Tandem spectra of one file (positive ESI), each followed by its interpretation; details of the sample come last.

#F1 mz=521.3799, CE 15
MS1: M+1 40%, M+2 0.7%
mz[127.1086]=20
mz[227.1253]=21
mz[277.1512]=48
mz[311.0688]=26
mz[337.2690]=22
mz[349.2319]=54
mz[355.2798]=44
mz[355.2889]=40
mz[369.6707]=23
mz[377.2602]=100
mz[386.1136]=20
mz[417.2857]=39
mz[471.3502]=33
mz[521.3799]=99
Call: Ion formula probably C29H54NaO6+. This scan alone may not settle the call. Some main peaks are unassigned, so the spectrum may be mixed. tR 12.5 min.

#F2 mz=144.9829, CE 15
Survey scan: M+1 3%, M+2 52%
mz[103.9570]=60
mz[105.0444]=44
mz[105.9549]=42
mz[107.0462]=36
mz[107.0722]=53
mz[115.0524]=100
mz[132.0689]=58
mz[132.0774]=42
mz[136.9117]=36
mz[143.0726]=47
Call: Ion formula probably C5H2N2NaS+. This scan alone may not settle the call. Some main peaks are unassigned, so the spectrum may be mixed. tR 12.7 min.

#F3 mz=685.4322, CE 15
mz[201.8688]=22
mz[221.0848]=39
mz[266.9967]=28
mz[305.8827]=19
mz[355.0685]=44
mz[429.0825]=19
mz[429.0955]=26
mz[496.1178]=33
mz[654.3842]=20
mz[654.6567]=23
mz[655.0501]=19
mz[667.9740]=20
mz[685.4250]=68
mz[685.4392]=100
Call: Composition C42H63NaO4P+; not identified further. Another ion of the same compound would help confirm this. Some main peaks are unassigned, so the spectrum may be mixed. The spectrum may be mixed. tR 12.8 min.

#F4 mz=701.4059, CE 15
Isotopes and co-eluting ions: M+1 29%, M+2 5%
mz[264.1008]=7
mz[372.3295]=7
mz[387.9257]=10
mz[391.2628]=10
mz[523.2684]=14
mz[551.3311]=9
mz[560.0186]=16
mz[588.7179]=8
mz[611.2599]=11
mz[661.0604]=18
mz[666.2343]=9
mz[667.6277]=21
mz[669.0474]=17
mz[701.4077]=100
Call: Ion formula probably C42H63KO4P+. Another ion of the same compound would help confirm this. Some main peaks are unassigned, so the spectrum may be mixed. tR 12.8 min.

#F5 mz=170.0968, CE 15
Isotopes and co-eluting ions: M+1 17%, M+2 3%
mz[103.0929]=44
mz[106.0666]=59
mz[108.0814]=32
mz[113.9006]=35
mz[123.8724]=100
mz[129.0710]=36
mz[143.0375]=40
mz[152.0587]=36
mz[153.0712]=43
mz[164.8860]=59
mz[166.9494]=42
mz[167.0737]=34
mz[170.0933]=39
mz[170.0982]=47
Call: Ion formula probably C12H12N+. This scan alone may not settle the call. Some main peaks are unassigned, so the spectrum may be mixed. tR 12.8 min.

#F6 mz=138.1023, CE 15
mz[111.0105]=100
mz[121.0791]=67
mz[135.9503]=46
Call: Ion formula probably C7H12N3+. The spectrum may be mixed. tR 12.9 min.

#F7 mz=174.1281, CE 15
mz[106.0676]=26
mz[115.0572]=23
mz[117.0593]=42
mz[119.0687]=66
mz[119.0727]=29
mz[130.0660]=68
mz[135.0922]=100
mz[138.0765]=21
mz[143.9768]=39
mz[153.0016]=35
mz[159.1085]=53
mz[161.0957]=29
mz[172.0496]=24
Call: Ion formula probably C12H16N+. This scan alone may not settle the call. Some main peaks are unassigned, so the spectrum may be mixed. The spectrum may be mixed. tR 13.0 min.

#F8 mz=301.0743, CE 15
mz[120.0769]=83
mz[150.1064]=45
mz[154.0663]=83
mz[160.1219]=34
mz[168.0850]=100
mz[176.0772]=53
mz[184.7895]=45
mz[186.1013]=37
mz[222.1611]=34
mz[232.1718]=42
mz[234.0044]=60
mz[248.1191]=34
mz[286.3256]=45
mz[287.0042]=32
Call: Composition C18H15NaOP+; not identified further. Another ion of the same compound would help confirm this. Some main peaks are unassigned, so the spectrum may be mixed. The spectrum may be mixed. tR 13.0 min.

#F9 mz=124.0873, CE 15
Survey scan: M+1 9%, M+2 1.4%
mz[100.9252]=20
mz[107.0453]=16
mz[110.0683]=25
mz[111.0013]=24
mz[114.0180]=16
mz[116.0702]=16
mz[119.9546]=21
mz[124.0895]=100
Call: Ion formula probably C6H10N3+. This scan alone may not settle the call. tR 13.1 min.

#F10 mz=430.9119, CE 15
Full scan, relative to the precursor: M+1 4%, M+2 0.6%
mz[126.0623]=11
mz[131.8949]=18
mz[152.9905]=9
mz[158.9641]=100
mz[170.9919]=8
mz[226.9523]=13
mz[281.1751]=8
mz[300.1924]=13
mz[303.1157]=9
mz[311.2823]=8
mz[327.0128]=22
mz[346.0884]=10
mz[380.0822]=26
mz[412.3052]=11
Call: Likely salt cluster ion: C6O6F9Na4+. This scan alone may not settle the call. Estimated probability 0.89. tR 13.2 min.

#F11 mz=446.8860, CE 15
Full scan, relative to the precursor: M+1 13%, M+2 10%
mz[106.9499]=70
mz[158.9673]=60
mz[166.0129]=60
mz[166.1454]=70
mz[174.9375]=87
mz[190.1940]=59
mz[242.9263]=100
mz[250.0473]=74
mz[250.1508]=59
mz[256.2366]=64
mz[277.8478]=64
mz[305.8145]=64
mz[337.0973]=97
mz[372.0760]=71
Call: Reads as inorganic or metal-containing ion. This scan alone may not settle the call. Estimated probability 0.78. tR 13.3 min.

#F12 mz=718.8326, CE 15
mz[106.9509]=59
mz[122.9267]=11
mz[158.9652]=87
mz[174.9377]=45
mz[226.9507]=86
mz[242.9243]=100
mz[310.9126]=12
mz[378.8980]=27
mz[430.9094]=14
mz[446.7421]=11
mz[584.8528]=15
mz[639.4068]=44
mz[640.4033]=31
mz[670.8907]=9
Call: Likely salt cluster ion: C10H10O20Na10K+. This scan alone may not settle the call. Estimated probability 0.80. tR 13.3 min.

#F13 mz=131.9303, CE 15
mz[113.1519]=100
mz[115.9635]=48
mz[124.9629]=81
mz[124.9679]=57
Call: Reads as inorganic or metal-containing ion. This scan alone may not settle the call. Estimated probability 0.78. tR 13.5 min.

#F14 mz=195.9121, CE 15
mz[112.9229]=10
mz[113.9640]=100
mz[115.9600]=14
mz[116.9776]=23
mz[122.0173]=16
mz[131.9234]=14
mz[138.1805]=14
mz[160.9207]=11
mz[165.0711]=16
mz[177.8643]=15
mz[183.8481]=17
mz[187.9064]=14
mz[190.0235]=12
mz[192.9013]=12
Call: Reads as inorganic or metal-containing ion. This scan alone may not settle the call. Estimated probability 0.78. tR 13.6 min.

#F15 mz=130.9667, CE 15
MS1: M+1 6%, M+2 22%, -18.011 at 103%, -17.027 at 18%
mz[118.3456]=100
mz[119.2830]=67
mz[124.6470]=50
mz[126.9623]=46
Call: Reads as inorganic or metal-containing ion. This scan alone may not settle the call. Estimated probability 0.78. tR 13.7 min.

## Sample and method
Mass spectrometer: Waters SYNAPT G2-S
